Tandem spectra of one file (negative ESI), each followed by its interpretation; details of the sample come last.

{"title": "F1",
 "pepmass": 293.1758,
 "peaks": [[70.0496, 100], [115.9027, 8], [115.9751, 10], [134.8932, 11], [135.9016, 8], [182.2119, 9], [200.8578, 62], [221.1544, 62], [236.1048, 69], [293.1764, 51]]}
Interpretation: Likely formula C17H26O4 ([M-H]-, ion C17H25O4-). RT 392 s. Collision energy 21.5.

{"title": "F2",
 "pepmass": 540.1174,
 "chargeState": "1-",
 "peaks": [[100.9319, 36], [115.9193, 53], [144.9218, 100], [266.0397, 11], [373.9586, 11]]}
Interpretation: Likely inorganic or metal-containing ion. A better scan would help confirm this. RT 95 s. Collision energy 21.5.

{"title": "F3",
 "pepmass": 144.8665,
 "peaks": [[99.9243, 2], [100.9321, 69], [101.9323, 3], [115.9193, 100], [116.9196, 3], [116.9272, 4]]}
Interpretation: Likely inorganic or metal-containing ion. The spectrum may be mixed. RT 153 s. Collision energy 21.5.

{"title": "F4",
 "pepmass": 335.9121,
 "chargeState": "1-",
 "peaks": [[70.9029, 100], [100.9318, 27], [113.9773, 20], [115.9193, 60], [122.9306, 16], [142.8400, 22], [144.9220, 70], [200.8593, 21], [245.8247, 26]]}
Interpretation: Likely inorganic or metal-containing ion. RT 221 s. Collision energy 21.5.

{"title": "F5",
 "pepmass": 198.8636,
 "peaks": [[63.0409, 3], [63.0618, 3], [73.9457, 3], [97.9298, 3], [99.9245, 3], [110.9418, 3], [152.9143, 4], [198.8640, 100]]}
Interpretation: Likely inorganic or metal-containing ion. RT 188 s. Collision energy 21.5.

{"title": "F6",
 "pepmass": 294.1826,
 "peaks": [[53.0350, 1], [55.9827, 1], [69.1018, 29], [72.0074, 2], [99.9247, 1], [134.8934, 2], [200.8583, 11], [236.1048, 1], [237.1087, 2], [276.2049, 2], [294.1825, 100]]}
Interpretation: Ion formula probably C14H29O4S-. The selected precursor is its M+1 isotope peak. RT 95 s. Collision energy 21.5.

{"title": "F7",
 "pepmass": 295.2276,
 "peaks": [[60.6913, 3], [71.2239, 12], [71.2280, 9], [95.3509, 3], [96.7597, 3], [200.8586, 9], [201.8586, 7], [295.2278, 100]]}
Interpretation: Ion formula probably C18H31O3-. A better scan would help confirm this. RT 169 s. Collision energy 21.5.

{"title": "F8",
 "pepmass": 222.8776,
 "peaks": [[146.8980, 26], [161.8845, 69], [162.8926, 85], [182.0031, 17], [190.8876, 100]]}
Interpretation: Likely inorganic or metal-containing ion. RT 349 s. Collision energy 21.5.

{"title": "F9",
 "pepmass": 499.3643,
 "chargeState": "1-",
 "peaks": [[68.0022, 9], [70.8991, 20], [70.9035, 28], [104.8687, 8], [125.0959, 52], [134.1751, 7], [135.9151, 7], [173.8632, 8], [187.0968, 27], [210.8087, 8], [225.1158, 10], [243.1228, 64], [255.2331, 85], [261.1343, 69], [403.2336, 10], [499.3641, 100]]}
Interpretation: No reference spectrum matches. Formula candidates: C28H51O7-, score 0.72; C22H52N4O6P-, score 0.27. If C28H51O7-: main product ions: 261.1343 C12H21O6-, 255.2331 C16H31O2-, 243.1228 C12H19O5-, 187.0968 C9H15O4-. RT 374 s. Collision energy 21.5.

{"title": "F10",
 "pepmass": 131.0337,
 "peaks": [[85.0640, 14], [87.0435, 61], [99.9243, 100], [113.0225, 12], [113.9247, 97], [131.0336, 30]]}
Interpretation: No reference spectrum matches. No confident formula. Losses from the precursor: CO2 to 87.0435. The spectrum may be mixed. RT 267 s. Collision energy 21.5.

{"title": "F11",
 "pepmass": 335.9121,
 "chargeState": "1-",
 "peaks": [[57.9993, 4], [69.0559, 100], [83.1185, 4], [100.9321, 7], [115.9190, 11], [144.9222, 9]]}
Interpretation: Likely inorganic or metal-containing ion. A better scan would help confirm this. RT 139 s. Collision energy 21.5.

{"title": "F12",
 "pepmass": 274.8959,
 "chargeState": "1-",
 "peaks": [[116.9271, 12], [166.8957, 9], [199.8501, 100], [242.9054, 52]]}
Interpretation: Likely inorganic or metal-containing ion. RT 95 s. Collision energy 21.5.

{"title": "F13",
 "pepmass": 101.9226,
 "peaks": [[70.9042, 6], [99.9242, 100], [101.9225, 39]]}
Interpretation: Likely inorganic or metal-containing ion. A better scan would help confirm this. The spectrum may be mixed. RT 93 s. Collision energy 21.5.

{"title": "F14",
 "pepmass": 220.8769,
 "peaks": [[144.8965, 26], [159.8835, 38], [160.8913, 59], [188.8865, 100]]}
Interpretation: Likely inorganic or metal-containing ion. RT 404 s. Collision energy 21.5.

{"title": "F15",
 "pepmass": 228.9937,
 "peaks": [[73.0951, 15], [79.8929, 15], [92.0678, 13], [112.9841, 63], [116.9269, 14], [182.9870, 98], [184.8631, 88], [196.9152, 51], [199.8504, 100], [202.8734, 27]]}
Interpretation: Likely inorganic or metal-containing ion. The spectrum may be mixed. RT 148 s. Collision energy 21.5.

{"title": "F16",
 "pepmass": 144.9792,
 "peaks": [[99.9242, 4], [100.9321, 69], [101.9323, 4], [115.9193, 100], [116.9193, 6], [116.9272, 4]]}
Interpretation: Likely inorganic or metal-containing ion. The spectrum may be mixed. RT 304 s. Collision energy 21.5.

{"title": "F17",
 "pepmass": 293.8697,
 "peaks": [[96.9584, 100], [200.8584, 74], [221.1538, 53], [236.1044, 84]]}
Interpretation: Likely inorganic or metal-containing ion. A better scan would help confirm this. The spectrum may be mixed. RT 99 s. Collision energy 21.5.

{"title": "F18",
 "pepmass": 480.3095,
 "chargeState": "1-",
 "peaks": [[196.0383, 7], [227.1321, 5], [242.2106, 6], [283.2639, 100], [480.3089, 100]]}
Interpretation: Likely the lipid LPE 18:0 (C23H48NO7P, [M-H]-). RT 266 s. Collision energy 21.5.
Annotated peaks: 196.0383 C5H11NO5P-; 283.2639 C18H35O2-; 480.3089 C23H47NO7P- precursor

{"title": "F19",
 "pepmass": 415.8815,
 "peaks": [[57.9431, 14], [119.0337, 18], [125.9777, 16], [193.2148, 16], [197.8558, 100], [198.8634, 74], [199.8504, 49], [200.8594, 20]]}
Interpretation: Likely inorganic or metal-containing ion. RT 117 s. Collision energy 21.5.

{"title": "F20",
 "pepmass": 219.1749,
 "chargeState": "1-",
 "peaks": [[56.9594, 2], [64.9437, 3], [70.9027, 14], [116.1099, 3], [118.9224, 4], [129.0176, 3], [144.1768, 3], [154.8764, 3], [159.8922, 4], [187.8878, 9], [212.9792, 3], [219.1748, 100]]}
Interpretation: Likely inorganic or metal-containing ion. A better scan would help confirm this. RT 275 s. Collision energy 21.5.

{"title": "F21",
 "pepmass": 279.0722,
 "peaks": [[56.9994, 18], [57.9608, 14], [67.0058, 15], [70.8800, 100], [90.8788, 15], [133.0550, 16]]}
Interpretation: Ion formula C10H15O9-; adduct and structure open. A better scan would help confirm this. Some main peaks are unassigned, so the spectrum may be mixed. RT 317 s. Collision energy 21.5.

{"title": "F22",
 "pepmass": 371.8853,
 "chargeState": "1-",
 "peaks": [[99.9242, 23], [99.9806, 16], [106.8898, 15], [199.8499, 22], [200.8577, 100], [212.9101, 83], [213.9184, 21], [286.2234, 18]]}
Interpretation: Likely inorganic or metal-containing ion. RT 131 s. Collision energy 21.5.

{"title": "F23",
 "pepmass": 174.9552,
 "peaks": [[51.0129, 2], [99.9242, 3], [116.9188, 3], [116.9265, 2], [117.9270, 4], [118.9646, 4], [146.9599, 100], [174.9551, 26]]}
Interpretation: Likely inorganic or metal-containing ion. RT 340 s. Collision energy 21.5.

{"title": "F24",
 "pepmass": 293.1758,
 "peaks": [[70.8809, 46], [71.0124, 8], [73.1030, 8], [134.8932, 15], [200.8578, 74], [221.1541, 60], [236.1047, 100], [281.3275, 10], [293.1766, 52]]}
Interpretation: Likely formula C17H26O4 ([M-H]-, ion C17H25O4-). A better scan would help confirm this. RT 267 s. Collision energy 21.5.
Annotated peaks: 73.1030 C5H13-; 221.1541 C14H21O2- loss of C3H4O2; 236.1047 C13H16O4-•; 293.1766 C17H25O4- precursor
Chance of each structure for C17H26O4 [M-H]-: CC(C)(C)C1=CC(O)(CCC(=O)O)C=C(C(C)(C)C)C1=O 33%; CCOC(=O)C1=CC(O)(C(C)(C)C)C(=O)C(C(C)(C)C)=C1 4%; (3,5-ditert-butyl-4-hydroxyphenyl) 3-hydroxypropanoate, CC(C)(C)c1cc(OC(=O)CCO)cc(C(C)(C)C)c1O 4%; not listed 59%

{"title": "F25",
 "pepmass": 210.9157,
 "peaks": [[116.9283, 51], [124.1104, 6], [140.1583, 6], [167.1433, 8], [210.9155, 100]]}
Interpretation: Likely inorganic or metal-containing ion. A better scan would help confirm this. RT 227 s. Collision energy 21.5.

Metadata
Organism or sample type: Solanum lycopersicum
Instrument: Thermo Q Exactive Plus Orbitrap
Method: C30 reversed phase, negative mode
Material: roots
Strain: Moneymaker
Extract: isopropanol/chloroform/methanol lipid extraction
Treatment: hypoxia (48 h waterlogging)
Run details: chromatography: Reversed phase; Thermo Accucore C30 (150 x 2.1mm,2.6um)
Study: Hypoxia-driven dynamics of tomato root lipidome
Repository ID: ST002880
